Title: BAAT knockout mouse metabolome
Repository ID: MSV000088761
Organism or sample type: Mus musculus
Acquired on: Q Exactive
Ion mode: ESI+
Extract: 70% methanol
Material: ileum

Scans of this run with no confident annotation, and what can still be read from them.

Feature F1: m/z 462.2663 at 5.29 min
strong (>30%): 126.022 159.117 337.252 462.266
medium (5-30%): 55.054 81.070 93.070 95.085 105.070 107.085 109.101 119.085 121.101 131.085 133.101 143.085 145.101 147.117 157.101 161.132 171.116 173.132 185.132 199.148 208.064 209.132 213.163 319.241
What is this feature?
Best ion formula, uncertain: C26H40NO4S+. May be an in-source fragment. (p = 0.64).
Peaks: m/z 462.266 C26H40NO4S+ (precursor); m/z 337.252 C24H33O+; m/z 319.241 C24H31+; m/z 213.163 C16H21+; m/z 209.132 C16H17+; m/z 208.064 C7H14NO4S+; m/z 199.148 C15H19+; m/z 185.132 C14H17+; m/z 173.132 C13H17+; m/z 171.116 C13H15+; m/z 161.132 C12H17+; m/z 159.117 C12H15+; m/z 157.101 C12H13+; m/z 147.117 C11H15+; m/z 145.101 C11H13+; m/z 143.085 C11H11+; m/z 133.101 C10H13+; m/z 131.085 C10H11+; m/z 126.022 C2H8NO3S+; m/z 121.101 C9H13+; m/z 119.085 C9H11+; m/z 109.101 C8H13+; m/z 107.085 C8H11+; m/z 105.070 C8H9+; m/z 95.085 C7H11+; m/z 93.070 C7H9+; m/z 81.070 C6H9+; m/z 55.054 C4H7+

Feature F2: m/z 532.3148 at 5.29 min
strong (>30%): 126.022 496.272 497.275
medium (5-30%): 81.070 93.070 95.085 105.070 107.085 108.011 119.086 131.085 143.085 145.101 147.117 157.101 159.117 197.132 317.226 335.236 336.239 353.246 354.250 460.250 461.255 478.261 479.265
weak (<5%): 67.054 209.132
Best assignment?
C26H47N2O7S+; most likely C26H43NO7S as [M+NH4]+. No structure assigned. The selected precursor is its M+1 isotope peak. (p = 0.82)

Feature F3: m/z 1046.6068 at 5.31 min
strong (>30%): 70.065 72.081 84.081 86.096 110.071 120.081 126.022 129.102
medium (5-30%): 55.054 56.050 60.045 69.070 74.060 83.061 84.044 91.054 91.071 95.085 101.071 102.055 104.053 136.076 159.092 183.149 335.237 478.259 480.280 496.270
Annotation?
By mass alone: 136.076 C8H10NO+, 129.102 C6H13N2O+, 120.081 C8H10N+, 110.071 C5H8N3+, 102.055 C4H8NO2+, 101.071 C4H9N2O+, 95.085 C7H11+, 91.054 C7H7+, 86.096 C5H12N+, 84.081 C5H10N+, 84.044 C4H6NO+, 83.061 C4H7N2+, 74.060 C3H8NO+, 72.081 C4H10N+, 70.065 C4H8N+, 69.070 C5H9+, 60.045 C2H6NO+, 56.050 C3H6N+, 55.054 C4H7+.

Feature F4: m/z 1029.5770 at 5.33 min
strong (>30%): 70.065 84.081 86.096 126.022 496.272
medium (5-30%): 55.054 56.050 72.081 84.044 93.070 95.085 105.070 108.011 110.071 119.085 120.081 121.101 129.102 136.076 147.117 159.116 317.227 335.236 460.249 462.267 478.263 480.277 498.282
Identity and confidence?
By mass alone: 159.116 C12H15+, 147.117 C11H15+, 136.076 C8H10NO+, 129.102 C6H13N2O+, 121.101 C9H13+, 120.081 C8H10N+, 119.085 C9H11+, 110.071 C5H8N3+, 105.070 C8H9+, 95.085 C7H11+, 93.070 C7H9+, 86.096 C5H12N+, 84.081 C5H10N+, 84.044 C4H6NO+, 72.081 C4H10N+, 70.065 C4H8N+, 56.050 C3H6N+, 55.054 C4H7+.

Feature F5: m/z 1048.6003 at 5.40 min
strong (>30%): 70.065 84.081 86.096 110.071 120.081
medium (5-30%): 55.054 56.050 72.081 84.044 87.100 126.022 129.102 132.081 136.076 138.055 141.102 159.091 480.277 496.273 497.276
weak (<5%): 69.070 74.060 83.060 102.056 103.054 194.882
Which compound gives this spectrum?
By mass alone: 159.091 C10H11N2+, 141.102 C7H13N2O+, 138.055 C7H8NO2+, 136.076 C8H10NO+, 132.081 C9H10N+, 129.102 C6H13N2O+, 120.081 C8H10N+, 110.071 C5H8N3+, 86.096 C5H12N+, 84.081 C5H10N+, 84.044 C4H6NO+, 72.081 C4H10N+, 70.065 C4H8N+, 56.050 C3H6N+, 55.054 C4H7+.

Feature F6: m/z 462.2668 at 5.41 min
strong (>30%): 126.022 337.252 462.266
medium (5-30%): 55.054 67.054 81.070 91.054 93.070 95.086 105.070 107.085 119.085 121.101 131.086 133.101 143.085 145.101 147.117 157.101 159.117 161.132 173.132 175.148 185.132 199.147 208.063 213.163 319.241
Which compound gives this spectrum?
Best ion formula, uncertain: C26H40NO4S+. (p = 0.64).
Peaks: m/z 462.266 C26H40NO4S+ (precursor); m/z 337.252 C24H33O+; m/z 319.241 C24H31+; m/z 213.163 C16H21+; m/z 208.063 C7H14NO4S+; m/z 199.147 C15H19+; m/z 185.132 C14H17+; m/z 175.148 C13H19+; m/z 173.132 C13H17+; m/z 161.132 C12H17+; m/z 159.117 C12H15+; m/z 157.101 C12H13+; m/z 147.117 C11H15+; m/z 145.101 C11H13+; m/z 143.085 C11H11+; m/z 133.101 C10H13+; m/z 131.086 C10H11+; m/z 126.022 C2H8NO3S+; m/z 121.101 C9H13+; m/z 119.085 C9H11+; m/z 107.085 C8H11+; m/z 105.070 C8H9+; m/z 95.086 C7H11+; m/z 93.070 C7H9+; m/z 91.054 C7H7+; m/z 81.070 C6H9+; m/z 67.054 C5H7+; m/z 55.054 C4H7+

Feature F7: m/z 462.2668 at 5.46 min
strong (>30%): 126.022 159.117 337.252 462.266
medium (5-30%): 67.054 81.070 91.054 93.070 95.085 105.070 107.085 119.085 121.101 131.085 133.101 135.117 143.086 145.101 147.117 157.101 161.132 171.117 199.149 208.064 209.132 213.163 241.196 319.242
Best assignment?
Best ion formula, uncertain: C26H40NO4S+. May be an in-source fragment. (p = 0.64).
Peaks: m/z 462.266 C26H40NO4S+ (precursor); m/z 337.252 C24H33O+; m/z 319.242 C24H31+; m/z 213.163 C16H21+; m/z 209.132 C16H17+; m/z 208.064 C7H14NO4S+; m/z 199.149 C15H19+; m/z 171.117 C13H15+; m/z 161.132 C12H17+; m/z 159.117 C12H15+; m/z 157.101 C12H13+; m/z 147.117 C11H15+; m/z 145.101 C11H13+; m/z 143.086 C11H11+; m/z 135.117 C10H15+; m/z 133.101 C10H13+; m/z 131.085 C10H11+; m/z 126.022 C2H8NO3S+; m/z 121.101 C9H13+; m/z 119.085 C9H11+; m/z 107.085 C8H11+; m/z 105.070 C8H9+; m/z 95.085 C7H11+; m/z 93.070 C7H9+; m/z 91.054 C7H7+; m/z 81.070 C6H9+; m/z 67.054 C5H7+

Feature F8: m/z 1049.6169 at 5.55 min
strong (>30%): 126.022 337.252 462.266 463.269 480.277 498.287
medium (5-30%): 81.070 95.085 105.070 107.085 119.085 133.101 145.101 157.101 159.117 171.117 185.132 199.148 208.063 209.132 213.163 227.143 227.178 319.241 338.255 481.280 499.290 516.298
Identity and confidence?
Tentatively CC(CCC(=O)NCCS(C)(=O)=O)C1CCC2C3C(O)CC4CC(O)CCC4(C)C3CC(O)C12C or a related isomer (C27H47NO6S, [2M+Na]+). Another ion of the same compound would help confirm this. (p = 0.51).
Peaks: m/z 227.143 C16H19O+; m/z 213.163 C16H21+; m/z 208.063 C7H14NO4S+; m/z 199.148 C15H19+; m/z 185.132 C14H17+; m/z 171.117 C13H15+; m/z 159.117 C12H15+; m/z 157.101 C12H13+; m/z 145.101 C11H13+; m/z 133.101 C10H13+; m/z 126.022 C2H8NO3S+; m/z 119.085 C9H11+; m/z 107.085 C8H11+; m/z 105.070 C8H9+; m/z 95.085 C7H11+; m/z 81.070 C6H9+

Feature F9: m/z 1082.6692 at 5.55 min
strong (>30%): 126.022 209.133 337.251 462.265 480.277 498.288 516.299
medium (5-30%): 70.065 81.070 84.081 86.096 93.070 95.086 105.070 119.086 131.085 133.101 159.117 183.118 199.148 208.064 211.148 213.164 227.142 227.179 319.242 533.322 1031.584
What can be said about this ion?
By mass alone: 159.117 C12H15+, 133.101 C10H13+, 131.085 C10H11+, 119.086 C9H11+, 105.070 C8H9+, 95.086 C7H11+, 93.070 C7H9+, 86.096 C5H12N+, 84.081 C5H10N+, 81.070 C6H9+, 70.065 C4H8N+.

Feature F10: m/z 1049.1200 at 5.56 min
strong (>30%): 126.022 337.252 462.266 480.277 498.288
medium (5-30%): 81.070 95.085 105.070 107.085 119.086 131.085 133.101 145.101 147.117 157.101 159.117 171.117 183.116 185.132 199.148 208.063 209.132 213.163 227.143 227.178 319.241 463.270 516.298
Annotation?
By mass alone: 171.117 C13H15+, 159.117 C12H15+, 157.101 C12H13+, 147.117 C11H15+, 145.101 C11H13+, 133.101 C10H13+, 131.085 C10H11+, 119.086 C9H11+, 107.085 C8H11+, 105.070 C8H9+, 95.085 C7H11+, 81.070 C6H9+.

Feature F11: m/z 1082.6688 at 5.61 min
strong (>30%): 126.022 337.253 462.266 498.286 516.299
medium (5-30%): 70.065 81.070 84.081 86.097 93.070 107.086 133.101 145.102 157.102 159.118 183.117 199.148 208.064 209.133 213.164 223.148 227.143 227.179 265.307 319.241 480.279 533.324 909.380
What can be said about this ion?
By mass alone: 145.102 C11H13+, 133.101 C10H13+, 107.086 C8H11+, 93.070 C7H9+, 86.097 C5H12N+, 84.081 C5H10N+, 81.070 C6H9+, 70.065 C4H8N+.

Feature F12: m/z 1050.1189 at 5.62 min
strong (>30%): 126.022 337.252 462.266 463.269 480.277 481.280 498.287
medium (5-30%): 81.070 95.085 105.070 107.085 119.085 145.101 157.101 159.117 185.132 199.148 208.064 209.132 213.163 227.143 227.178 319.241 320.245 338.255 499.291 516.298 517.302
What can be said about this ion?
By mass alone: 159.117 C12H15+, 157.101 C12H13+, 145.101 C11H13+, 119.085 C9H11+, 107.085 C8H11+, 105.070 C8H9+, 95.085 C7H11+, 81.070 C6H9+.

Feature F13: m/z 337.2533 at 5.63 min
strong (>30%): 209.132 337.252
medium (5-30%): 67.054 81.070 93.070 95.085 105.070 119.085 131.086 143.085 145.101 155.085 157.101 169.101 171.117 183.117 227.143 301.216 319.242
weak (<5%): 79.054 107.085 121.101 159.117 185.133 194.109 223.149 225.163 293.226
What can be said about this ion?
Best ion formula, uncertain: C24H33O+. This scan alone may not settle the call. (p = 0.73).
Peaks: m/z 337.252 C24H33O+ (precursor); m/z 319.242 C24H31+ (H2O lost); m/z 293.226 C22H29+ (C2H4O lost); m/z 227.143 C16H19O+; m/z 225.163 C17H21+; m/z 223.149 C17H19+; m/z 209.132 C16H17+; m/z 185.133 C14H17+; m/z 183.117 C14H15+; m/z 171.117 C13H15+; m/z 169.101 C13H13+; m/z 159.117 C12H15+; m/z 157.101 C12H13+; m/z 155.085 C12H11+; m/z 145.101 C11H13+; m/z 143.085 C11H11+; m/z 131.086 C10H11+; m/z 121.101 C9H13+; m/z 119.085 C9H11+; m/z 107.085 C8H11+; m/z 105.070 C8H9+; m/z 95.085 C7H11+; m/z 93.070 C7H9+; m/z 81.070 C6H9+; m/z 79.054 C6H7+; m/z 67.054 C5H7+

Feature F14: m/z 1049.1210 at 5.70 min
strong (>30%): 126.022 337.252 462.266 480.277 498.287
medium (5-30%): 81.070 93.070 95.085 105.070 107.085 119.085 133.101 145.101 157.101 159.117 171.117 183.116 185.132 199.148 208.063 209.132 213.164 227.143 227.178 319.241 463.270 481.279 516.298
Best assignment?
By mass alone: 171.117 C13H15+, 159.117 C12H15+, 157.101 C12H13+, 145.101 C11H13+, 133.101 C10H13+, 119.085 C9H11+, 107.085 C8H11+, 105.070 C8H9+, 95.085 C7H11+, 93.070 C7H9+, 81.070 C6H9+.

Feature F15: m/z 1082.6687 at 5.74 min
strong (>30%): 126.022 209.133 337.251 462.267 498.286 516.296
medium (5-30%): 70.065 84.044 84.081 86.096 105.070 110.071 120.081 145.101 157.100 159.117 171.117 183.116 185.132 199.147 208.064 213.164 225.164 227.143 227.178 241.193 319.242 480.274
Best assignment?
By mass alone: 171.117 C13H15+, 159.117 C12H15+, 157.100 C12H13+, 145.101 C11H13+, 120.081 C8H10N+, 110.071 C5H8N3+, 105.070 C8H9+, 86.096 C5H12N+, 84.081 C5H10N+, 84.044 C4H6NO+, 70.065 C4H8N+.
